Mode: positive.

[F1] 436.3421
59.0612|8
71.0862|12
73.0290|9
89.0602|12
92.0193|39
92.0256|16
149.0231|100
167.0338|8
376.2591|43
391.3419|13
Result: [M+NH4]+ of C26H42O4; a weak lead is Diisononyl phthalate, CC(C)CCCCCCOC(=O)c1ccccc1C(=O)OCCCCCCC(C)C or something close to it. A better scan would help confirm this. (p = 0.50). Observed at 19.9 min.
Structure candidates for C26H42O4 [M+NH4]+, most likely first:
Diisononyl phthalate, CC(C)CCCCCCOC(=O)c1ccccc1C(=O)OCCCCCCC(C)C (0.50)
Dinonyl phthalate, CCCCCCCCCOC(=O)c1ccccc1C(=O)OCCCCCCCCC (0.03)
something else (0.47)

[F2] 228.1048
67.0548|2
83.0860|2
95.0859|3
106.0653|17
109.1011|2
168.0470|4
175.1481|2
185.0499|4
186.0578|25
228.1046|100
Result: Precursor loses C3H6 to 186.0578. Tentative composition C11H18NO2S+. This spectrum alone may not be enough to confirm it. (p = 0.79). Observed at 20.1 min.

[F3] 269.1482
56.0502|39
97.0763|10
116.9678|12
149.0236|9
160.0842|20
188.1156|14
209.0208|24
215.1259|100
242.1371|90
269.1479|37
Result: Precursor loses HCN to 242.1371. Fragments with one fitting formula: 97.0763 C5H9N2+. No confident formula. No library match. Observed at 19.9 min.

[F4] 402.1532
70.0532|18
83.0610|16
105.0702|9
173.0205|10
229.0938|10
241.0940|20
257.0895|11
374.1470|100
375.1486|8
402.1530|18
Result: Fragments with one fitting formula: 105.0702 C8H9+, 83.0610 C4H7N2+. No confident formula. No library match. Observed at 19.9 min.

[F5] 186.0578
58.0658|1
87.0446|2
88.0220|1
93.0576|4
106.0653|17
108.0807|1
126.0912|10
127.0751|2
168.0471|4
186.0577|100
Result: Precursor loses H2O to 168.0471. Tentative composition C8H12NO2S+. This spectrum alone may not be enough to confirm it. (p = 0.84). Observed at 20.4 min.

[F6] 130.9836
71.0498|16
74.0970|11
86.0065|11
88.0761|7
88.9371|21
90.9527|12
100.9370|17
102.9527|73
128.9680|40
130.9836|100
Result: Precursor loses C2H4 to 102.9527, C3H6 to 88.9371. No confident formula. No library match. Observed at 19.8 min.

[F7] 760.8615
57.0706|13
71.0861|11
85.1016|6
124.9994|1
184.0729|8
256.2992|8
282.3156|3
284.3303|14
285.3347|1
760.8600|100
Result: Fragments with one fitting formula: 85.1016 C6H13+, 71.0861 C5H11+. No confident formula. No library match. Observed at 20.2 min.

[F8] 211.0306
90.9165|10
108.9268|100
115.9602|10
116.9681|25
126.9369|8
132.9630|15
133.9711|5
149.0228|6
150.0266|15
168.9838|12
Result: Likely inorganic or metal-containing ion. (p = 0.80). Observed at 20.5 min.

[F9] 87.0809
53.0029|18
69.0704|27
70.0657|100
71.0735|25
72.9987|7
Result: Precursor loses H2O to 69.0704. Fragments with one fitting formula: 69.0704 C5H9+. No confident formula. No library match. Observed at 20.0 min.

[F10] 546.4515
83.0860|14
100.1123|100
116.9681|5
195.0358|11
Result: Tentative formulas, best first: C34H60NO4+, score 0.70. Assuming C34H60NO4+: main product ions: 100.1123 C6H14N+, 83.0860 C6H11+. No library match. Observed at 20.4 min.

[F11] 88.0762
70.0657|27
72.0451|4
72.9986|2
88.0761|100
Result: Precursor loses H2O to 70.0657. Main product ions: 72.0451 C3H6NO+, 70.0657 C4H8N+. The ion is C4H10NO+. (p = 0.92). Observed at 20.0 min.
Structure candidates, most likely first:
Diethanolamine, OCCNCCO as [M+H-H2O]+ (0.28)
1,2-dimethylaziridin-2-ol, CN1CC1(C)O as [M+H]+ (0.05)
2-(1-Aziridinyl)ethanol, OCCN1CC1 as [M+H]+ (0.04)
something else (0.63)

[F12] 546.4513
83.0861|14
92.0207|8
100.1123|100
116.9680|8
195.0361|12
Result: Tentative formulas, best first: C34H60NO4+, score 0.81. Assuming C34H60NO4+: peaks explained: 100.1123 C6H14N+, 83.0861 C6H11+. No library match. Observed at 20.0 min.

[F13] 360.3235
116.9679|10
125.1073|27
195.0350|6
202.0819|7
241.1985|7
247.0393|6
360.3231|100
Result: The ion is C22H43NNaO+. This ion alone may not settle the call. Observed at 20.4 min.

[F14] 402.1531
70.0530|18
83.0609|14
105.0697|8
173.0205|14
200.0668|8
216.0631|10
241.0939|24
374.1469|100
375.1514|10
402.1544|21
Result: Fragments with one fitting formula: 105.0697 C8H9+, 83.0609 C4H7N2+. No confident formula. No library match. Observed at 20.3 min.

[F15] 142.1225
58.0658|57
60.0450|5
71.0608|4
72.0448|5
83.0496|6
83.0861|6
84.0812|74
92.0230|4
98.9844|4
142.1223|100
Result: Assigned ions: 84.0812 C5H10N+, 83.0861 C6H11+, 83.0496 C5H7O+, 58.0658 C3H8N+. C8H16NO+; most likely C8H15NO as [M+H]+. No structure assigned. (p = 0.71). Observed at 20.3 min.

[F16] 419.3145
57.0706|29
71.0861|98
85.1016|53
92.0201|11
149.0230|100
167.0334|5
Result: Peaks explained: 149.0230 C8H5O3+, 85.1016 C6H13+, 71.0861 C5H11+. C26H43O4+; most likely C26H42O4 as [M+H]+. No structure assigned. (p = 0.98). Observed at 20.2 min.
Structure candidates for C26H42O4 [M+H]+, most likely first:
Diisononyl phthalate, CC(C)CCCCCCOC(=O)c1ccccc1C(=O)OCCCCCCC(C)C (0.30)
Bis(3,5,5-trimethylhexyl) phthalate, CC(CCOC(=O)c1ccccc1C(=O)OCCC(C)CC(C)(C)C)CC(C)(C)C (0.05)
bis(2,4-dimethylheptyl) benzene-1,2-dicarboxylate, CCCC(C)CC(C)COC(=O)c1ccccc1C(=O)OCC(C)CC(C)CCC (0.03)
something else (0.62)

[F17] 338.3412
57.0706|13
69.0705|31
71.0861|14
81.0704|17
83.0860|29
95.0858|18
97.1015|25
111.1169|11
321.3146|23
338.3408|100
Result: Precursor loses NH3 to 321.3146. Fragment formulas: 83.0860 C6H11+, 69.0705 C5H9+. C22H44NO+; most likely C22H43NO as [M+H]+. No structure assigned. (p = 0.95). Observed at 19.8 min.

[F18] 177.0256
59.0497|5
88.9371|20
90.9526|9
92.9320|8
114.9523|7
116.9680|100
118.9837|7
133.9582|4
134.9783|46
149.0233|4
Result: Likely inorganic or metal-containing ion. (p = 0.80). Observed at 20.0 min.

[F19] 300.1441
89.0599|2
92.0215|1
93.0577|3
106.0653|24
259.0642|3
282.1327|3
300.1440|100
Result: Tentative formulas, best first: C14H22NO6+, score 0.88. If right, neutral C14H21NO6, [M+H]+. Assuming C14H22NO6+: fragment formulas: 106.0653 C7H8N+, 89.0599 C4H9O2+. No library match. Observed at 19.7 min.

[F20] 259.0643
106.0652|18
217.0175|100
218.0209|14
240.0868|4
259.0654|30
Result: Precursor loses C3H6 to 217.0175. Fragments with one fitting formula: 106.0652 C7H8N+. No confident formula. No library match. Observed at 20.2 min.

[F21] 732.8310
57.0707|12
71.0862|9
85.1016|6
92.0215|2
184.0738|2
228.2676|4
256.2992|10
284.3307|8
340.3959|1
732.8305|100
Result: Fragments with one fitting formula: 85.1016 C6H13+, 71.0862 C5H11+. No confident formula. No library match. Observed at 19.9 min.

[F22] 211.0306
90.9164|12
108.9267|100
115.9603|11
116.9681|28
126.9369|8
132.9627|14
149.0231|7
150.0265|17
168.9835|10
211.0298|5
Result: Likely inorganic or metal-containing ion. (p = 0.80). Observed at 19.8 min.

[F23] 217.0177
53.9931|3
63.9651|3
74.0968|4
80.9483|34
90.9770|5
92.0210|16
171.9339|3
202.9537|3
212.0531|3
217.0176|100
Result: Likely inorganic or metal-containing ion. (p = 0.80). Observed at 20.2 min.

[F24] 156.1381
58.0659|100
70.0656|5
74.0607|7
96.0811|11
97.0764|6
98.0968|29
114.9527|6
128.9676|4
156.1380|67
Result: [M+H]+ of C9H17NO; best candidate, uncertain: Triacetonamine, CC1(C)CC(=O)CC(C)(C)N1. (p = 0.65). Observed at 19.9 min.
Structure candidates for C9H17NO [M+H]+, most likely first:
Triacetonamine, CC1(C)CC(=O)CC(C)(C)N1 (0.65)
something else (0.35)

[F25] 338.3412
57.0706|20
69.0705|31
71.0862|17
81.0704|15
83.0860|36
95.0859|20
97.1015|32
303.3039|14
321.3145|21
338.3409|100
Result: Main product ions: 97.1015 C7H13+, 95.0859 C7H11+, 83.0860 C6H11+, 71.0862 C5H11+, 69.0705 C5H9+, 57.0706 C4H9+. C22H44NO+; most likely C22H43NO as [M+H]+. No structure assigned. (p = 0.95). Observed at 20.2 min.

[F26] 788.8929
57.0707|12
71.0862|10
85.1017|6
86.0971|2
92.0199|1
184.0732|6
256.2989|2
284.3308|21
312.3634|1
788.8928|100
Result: Fragments with one fitting formula: 86.0971 C5H12N+, 85.1017 C6H13+, 71.0862 C5H11+. No confident formula. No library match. Observed at 20.5 min.

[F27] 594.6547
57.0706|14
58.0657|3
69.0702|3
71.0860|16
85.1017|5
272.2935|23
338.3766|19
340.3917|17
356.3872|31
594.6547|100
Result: Tentative composition C40H84NO+. A better scan would help confirm this. Observed at 19.7 min.

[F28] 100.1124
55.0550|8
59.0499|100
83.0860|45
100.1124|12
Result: Precursor loses NH3 to 83.0860. Main product ions: 83.0860 C6H11+, 55.0550 C4H7+. The ion is C6H14N+. Some main peaks are unassigned, so the spectrum may be mixed. Observed at 19.7 min.

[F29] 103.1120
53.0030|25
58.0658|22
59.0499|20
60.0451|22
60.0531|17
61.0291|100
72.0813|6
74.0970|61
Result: Fragments with one fitting formula: 74.0970 C4H12N+, 72.0813 C4H10N+. No confident formula. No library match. Observed at 20.3 min.

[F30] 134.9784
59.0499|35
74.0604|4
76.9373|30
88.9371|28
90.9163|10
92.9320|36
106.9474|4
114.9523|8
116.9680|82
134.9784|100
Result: Likely inorganic or metal-containing ion. (p = 0.80). Observed at 20.3 min.

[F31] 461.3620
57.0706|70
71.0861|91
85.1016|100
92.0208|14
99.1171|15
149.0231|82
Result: [M+H]+ of C29H48O4; a weak lead is CC(C)CCCCCCCCOC(=O)c1ccccc1C(=O)OCCCCCCCC(C)C or something close to it. Likely class: Benzene and substituted derivatives. (p = 0.51). Observed at 19.8 min.
Structure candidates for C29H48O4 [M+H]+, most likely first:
CC(C)CCCCCCCCOC(=O)c1ccccc1C(=O)OCCCCCCCC(C)C (0.16)
1-O-decyl 2-O-undecyl benzene-1,2-dicarboxylate, CCCCCCCCCCCOC(=O)c1ccccc1C(=O)OCCCCCCCCCC (0.08)
CC(C)CCCCCCCCCCOC(=O)c1ccccc1C(=O)OCCCCCC(C)C (0.05)
1-O-decyl 2-O-(9-methyldecyl) benzene-1,2-dicarboxylate, CCCCCCCCCCOC(=O)c1ccccc1C(=O)OCCCCCCCCC(C)C (0.04)
2-O-(8-methylnonyl) 1-O-undecyl benzene-1,2-dicarboxylate, CCCCCCCCCCCOC(=O)c1ccccc1C(=O)OCCCCCCCC(C)C (0.03)
something else (0.64)

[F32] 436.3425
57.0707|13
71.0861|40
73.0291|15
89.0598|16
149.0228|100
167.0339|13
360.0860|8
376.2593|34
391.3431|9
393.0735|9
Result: C26H46NO4+; most likely C26H42O4 as [M+NH4]+. No structure assigned. A better scan would help confirm this. (p = 0.89). Observed at 20.4 min.

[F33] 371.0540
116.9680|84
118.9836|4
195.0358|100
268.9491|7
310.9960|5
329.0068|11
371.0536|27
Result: Likely metal adduct ion. (p = 0.78). Observed at 20.0 min.

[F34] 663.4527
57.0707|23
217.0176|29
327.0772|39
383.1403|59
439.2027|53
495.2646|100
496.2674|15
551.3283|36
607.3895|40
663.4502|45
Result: Main product ions: 551.3283 C34H48O4P+, 439.2027 C26H32O4P+, 383.1403 C22H24O4P+, 57.0707 C4H9+. The ion is C42H64O4P+. Observed at 19.8 min.

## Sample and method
Species: Homo sapiens
MS platform: Q-Exactive MS
Study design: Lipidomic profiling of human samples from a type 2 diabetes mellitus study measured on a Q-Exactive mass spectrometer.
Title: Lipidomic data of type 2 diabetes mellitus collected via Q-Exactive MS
